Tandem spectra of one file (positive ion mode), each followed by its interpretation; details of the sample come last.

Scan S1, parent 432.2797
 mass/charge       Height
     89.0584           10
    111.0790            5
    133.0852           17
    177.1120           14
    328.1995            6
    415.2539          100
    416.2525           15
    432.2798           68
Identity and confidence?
[M+NH4]+ of C18H38O10, probably Nonaethylene glycol, OCCOCCOCCOCCOCCOCCOCCOCCOCCO. Likely class: Organooxygen compounds. RT 2.5 min.
Chance of each structure for C18H38O10 [M+NH4]+: 0.83 Nonaethylene glycol, OCCOCCOCCOCCOCCOCCOCCOCCOCCO | 0.17 none of these
Fragment ions: 89.0584: C4H9O2+ (piece *CCOCCO) | 111.0790: C7H11O+ | 133.0852: C6H13O3+ (piece *CCOCCOCCO) | 177.1120: C8H17O4+ (piece *CCOCCOCCOCCO) | 415.2539: C18H39O10+ loss of NH3 | 432.2798: C18H42NO10+ precursor

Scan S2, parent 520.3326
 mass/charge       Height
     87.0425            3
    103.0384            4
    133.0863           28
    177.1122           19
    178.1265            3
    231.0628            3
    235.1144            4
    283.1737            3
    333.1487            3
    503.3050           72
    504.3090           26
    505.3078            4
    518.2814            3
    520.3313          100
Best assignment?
[M+NH4]+ of C22H46O12, probably undecaethylene glycol, OCCOCCOCCOCCOCCOCCOCCOCCOCCOCCOCCO. Likely class: Organooxygen compounds. RT 2.8 min.
Chance of each structure for C22H46O12 [M+NH4]+: 0.80 undecaethylene glycol, OCCOCCOCCOCCOCCOCCOCCOCCOCCOCCOCCO | 0.20 none of these
Fragment ions: 103.0384: C4H7O3+ | 133.0863: C6H13O3+ (piece *CCOCCOCCO) | 177.1122: C8H17O4+ (piece *CCOCCOCCOCCO) | 283.1737: C12H27O7+ (piece *OCCOCCOCCOCCOCCOCCO) | 503.3050: C22H47O12+ loss of NH3 | 520.3313: C22H50NO12+ precursor

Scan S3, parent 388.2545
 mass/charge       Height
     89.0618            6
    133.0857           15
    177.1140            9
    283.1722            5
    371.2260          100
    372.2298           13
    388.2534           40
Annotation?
[M+NH4]+ of C16H34O9, probably Octaethylene glycol, OCCOCCOCCOCCOCCOCCOCCOCCO. Likely class: Organooxygen compounds. This scan alone may not settle the call. RT 2.5 min.
Chance of each structure for C16H34O9 [M+NH4]+: 0.84 Octaethylene glycol, OCCOCCOCCOCCOCCOCCOCCOCCO | 0.16 none of these
Fragment ions: 133.0857: C6H13O3+ (piece *CCOCCOCCO) | 371.2260: C16H35O9+ loss of NH3 | 388.2534: C16H38NO9+ precursor

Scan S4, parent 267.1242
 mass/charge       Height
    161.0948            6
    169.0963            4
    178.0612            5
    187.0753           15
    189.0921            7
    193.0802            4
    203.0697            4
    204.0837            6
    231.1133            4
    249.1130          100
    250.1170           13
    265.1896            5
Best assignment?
Best ion formula, uncertain: C14H19O5+. Possibly formed in the source. RT 2.9 min.
Fragment ions: 161.0948: C11H13O+ loss of C3H6O4 | 187.0753: C12H11O2+ loss of C2H8O3 | 189.0921: C12H13O2+ loss of C2H6O3 | 203.0697: C12H11O3+ loss of C2H8O2 | 249.1130: C14H17O4+ loss of H2O

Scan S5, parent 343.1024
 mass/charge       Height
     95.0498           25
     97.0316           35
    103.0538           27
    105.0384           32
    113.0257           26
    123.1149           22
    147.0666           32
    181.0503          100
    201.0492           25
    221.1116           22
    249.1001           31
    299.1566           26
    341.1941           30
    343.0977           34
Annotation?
Best ion formula, uncertain: C15H19O9+. This scan alone may not settle the call. Much of the strong signal is not assigned to this ion. RT 2.9 min.

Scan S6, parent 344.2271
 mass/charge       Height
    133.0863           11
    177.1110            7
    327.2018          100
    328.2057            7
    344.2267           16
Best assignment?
[M+NH4]+ of C14H30O8, probably heptaethylene glycol, OCCOCCOCCOCCOCCOCCOCCO. RT 2.3 min.
Chance of each structure for C14H30O8 [M+NH4]+: 0.77 heptaethylene glycol, OCCOCCOCCOCCOCCOCCOCCO | 0.23 none of these
Fragment ions: 133.0863: C6H13O3+ (piece *CCOCCOCCO) | 177.1110: C8H17O4+ (piece *CCOCCOCCOCCO) | 327.2018: C14H31O8+ loss of NH3 | 344.2267: C14H34NO8+ precursor

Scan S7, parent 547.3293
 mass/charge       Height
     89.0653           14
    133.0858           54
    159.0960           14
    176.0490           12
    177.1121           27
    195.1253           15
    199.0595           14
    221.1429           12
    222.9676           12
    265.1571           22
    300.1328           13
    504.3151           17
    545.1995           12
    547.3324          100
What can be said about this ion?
Best ion formula, uncertain: C24H51O13+. This scan alone may not settle the call. RT 2.7 min.

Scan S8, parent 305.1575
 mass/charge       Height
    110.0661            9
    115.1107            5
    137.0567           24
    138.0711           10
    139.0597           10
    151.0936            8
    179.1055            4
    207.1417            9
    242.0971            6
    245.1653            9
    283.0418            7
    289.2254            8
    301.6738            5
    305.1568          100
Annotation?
The ion is C12H26NaO7+. Another ion of the same compound would help confirm this. RT 2.1 min.

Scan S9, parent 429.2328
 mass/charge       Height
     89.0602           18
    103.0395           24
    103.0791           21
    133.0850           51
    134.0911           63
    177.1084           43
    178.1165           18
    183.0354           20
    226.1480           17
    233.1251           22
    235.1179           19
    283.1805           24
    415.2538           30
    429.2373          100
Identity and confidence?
By mass alone: 89.0602 C4H9O2+. No formula scored well. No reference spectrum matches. RT 2.6 min.

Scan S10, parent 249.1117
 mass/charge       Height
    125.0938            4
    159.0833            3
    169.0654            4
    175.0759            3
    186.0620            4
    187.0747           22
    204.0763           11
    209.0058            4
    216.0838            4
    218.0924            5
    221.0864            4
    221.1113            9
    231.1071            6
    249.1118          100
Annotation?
Best ion formula, uncertain: C14H17O4+. RT 2.7 min.

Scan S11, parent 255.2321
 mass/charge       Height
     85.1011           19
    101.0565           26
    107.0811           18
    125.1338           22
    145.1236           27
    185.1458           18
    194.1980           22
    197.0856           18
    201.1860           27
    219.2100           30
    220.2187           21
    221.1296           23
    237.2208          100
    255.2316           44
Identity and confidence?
C16H31O2+; most likely C16H30O2 as [M+H]+. No structure assigned. RT 2.8 min.

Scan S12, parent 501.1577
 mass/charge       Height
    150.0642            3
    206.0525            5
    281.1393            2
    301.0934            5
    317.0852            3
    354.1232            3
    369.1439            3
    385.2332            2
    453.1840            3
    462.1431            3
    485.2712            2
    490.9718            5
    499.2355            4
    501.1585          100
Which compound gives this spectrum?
Best ion formula, uncertain: C20H30NaO13+. This scan alone may not settle the call. RT 2.3 min.

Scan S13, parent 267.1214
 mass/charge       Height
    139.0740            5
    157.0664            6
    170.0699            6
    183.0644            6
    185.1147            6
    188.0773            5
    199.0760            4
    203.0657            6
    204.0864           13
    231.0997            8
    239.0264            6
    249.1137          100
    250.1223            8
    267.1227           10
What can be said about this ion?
Best ion formula, uncertain: C14H19O5+. RT 2.8 min.
Chance of each structure for C14H18O5 [M+H]+: 0.07 CCC(C)CC(=O)c1c(O)c(C)c(O)c(C=O)c1O | 0.06 COc1c(C=O)c(O)c(C)c(O)c1C(=O)CC(C)C | 0.05 3-methoxyl-botryosphaerone D, CCc1c(OC)cc2c(c1O)C(=O)CC(OC)C2O | 0.05 CCC(C)C(=O)c1c(O)c(C=O)c(O)c(C)c1OC | 0.77 none of these
Fragment ions: 139.0740: C8H11O2+ loss of C6H8O3 | 183.0644: C9H11O4+ loss of C5H8O | 199.0760: C13H11O2+ loss of CH8O3 | 231.0997: C14H15O3+ loss of 2 H2O | 249.1137: C14H17O4+ loss of H2O | 267.1227: C14H19O5+ precursor

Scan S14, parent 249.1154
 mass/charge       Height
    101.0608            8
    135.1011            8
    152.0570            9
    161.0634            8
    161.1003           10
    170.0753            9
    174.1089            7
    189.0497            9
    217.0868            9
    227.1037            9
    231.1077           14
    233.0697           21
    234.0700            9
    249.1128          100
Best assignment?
By mass alone: 135.1011 C6H15O3+, 101.0608 C5H9O2+. No formula scored well. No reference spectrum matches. RT 2.7 min.

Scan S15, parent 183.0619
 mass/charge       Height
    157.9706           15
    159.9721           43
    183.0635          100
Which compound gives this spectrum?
Likely inorganic or metal-containing ion. This scan alone may not settle the call. RT 2.7 min.

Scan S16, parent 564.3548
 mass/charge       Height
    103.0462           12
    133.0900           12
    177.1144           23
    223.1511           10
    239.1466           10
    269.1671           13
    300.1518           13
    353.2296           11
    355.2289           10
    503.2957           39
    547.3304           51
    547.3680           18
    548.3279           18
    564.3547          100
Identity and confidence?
The ion is C24H54NO13+. This scan alone may not settle the call. RT 2.8 min.

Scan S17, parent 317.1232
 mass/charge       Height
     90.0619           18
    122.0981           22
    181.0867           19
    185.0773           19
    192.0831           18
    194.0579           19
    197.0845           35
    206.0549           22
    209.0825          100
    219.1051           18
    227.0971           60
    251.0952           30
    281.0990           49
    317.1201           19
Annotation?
The ion is C14H21O8+. This scan alone may not settle the call. Much of the strong signal is not assigned to this ion. RT 2.3 min.

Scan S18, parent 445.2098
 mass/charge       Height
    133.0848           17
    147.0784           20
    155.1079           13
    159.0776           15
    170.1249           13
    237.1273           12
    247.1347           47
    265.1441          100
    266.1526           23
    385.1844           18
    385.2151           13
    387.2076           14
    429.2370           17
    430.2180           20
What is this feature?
The ion is C21H33O10+. This scan alone may not settle the call. RT 2.5 min.

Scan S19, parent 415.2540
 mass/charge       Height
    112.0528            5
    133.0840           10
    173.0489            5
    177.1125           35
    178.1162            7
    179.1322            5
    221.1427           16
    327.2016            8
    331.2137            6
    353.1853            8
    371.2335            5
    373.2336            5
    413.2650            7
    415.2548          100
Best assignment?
[M+H]+ of C18H38O10, probably Nonaethylene glycol, OCCOCCOCCOCCOCCOCCOCCOCCOCCO. RT 2.5 min.

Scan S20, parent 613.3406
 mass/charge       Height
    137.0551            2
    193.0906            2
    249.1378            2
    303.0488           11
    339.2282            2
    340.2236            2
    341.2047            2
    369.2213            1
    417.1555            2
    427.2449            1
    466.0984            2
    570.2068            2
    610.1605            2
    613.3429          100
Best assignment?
Best ion formula, uncertain: C26H54NaO14+. Another ion of the same compound would help confirm this. RT 2.8 min.

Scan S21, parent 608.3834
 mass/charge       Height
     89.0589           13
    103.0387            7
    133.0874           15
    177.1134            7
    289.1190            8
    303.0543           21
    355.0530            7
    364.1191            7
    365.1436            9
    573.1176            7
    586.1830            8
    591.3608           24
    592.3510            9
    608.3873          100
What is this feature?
Best ion formula, uncertain: C26H58NO14+. RT 2.8 min.

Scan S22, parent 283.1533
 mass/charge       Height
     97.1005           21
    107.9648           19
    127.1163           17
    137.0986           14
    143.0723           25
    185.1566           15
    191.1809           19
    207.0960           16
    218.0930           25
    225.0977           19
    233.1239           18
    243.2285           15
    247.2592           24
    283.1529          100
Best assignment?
Best ion formula, uncertain: C15H23O5+. This scan alone may not settle the call. Much of the strong signal is not assigned to this ion. RT 2.8 min.

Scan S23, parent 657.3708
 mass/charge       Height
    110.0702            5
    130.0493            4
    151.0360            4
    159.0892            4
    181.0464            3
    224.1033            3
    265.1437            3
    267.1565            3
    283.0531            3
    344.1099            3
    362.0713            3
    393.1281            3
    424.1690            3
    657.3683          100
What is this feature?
Best ion formula, uncertain: C28H58NaO15+. Another ion of the same compound would help confirm this. RT 2.9 min.

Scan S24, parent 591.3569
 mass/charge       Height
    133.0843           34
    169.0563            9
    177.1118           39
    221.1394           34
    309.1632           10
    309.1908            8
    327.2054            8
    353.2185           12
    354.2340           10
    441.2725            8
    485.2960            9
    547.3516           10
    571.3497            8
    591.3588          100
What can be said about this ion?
[M+H]+ of C26H54O14, probably HO-PEG13-OH, OCCOCCOCCOCCOCCOCCOCCOCCOCCOCCOCCOCCOCCO. RT 2.9 min.

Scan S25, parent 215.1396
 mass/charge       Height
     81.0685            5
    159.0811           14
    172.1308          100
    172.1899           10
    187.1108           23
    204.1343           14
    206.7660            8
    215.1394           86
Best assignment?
The ion is C10H19N2O3+. This scan alone may not settle the call. Much of the strong signal is not assigned to this ion. RT 2.5 min.

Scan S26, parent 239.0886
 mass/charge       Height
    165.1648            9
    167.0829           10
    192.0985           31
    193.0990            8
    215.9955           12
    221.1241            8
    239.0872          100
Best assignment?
The ion is C10H16NaO5+. Another ion of the same compound would help confirm this. RT 2.7 min.

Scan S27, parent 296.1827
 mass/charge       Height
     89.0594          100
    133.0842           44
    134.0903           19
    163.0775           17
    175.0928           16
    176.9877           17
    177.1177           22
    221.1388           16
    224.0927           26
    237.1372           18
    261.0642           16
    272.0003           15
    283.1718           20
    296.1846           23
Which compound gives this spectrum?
Best ion formula, uncertain: C16H26NO4+. This scan alone may not settle the call. RT 2.9 min.

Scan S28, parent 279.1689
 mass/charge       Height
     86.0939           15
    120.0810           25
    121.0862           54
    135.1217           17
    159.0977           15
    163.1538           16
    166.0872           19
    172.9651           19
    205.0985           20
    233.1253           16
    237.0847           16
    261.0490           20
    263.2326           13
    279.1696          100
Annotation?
Best ion formula, uncertain: C15H23N2O3+. RT 2.7 min.

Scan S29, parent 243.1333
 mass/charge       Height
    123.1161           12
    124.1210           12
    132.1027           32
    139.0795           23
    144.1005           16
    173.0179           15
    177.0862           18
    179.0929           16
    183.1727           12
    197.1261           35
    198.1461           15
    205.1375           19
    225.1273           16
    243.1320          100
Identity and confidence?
C11H19N2O4+; most likely C11H18N2O4 as [M+H]+. No structure assigned. RT 2.4 min.

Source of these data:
Organism: Homo sapiens
Instrument: maXis
Preparation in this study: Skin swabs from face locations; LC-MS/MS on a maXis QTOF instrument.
Treatment: Colgate facial cleanser
Time: day 14, 4 hours after use
Material: facial skin swab
Study: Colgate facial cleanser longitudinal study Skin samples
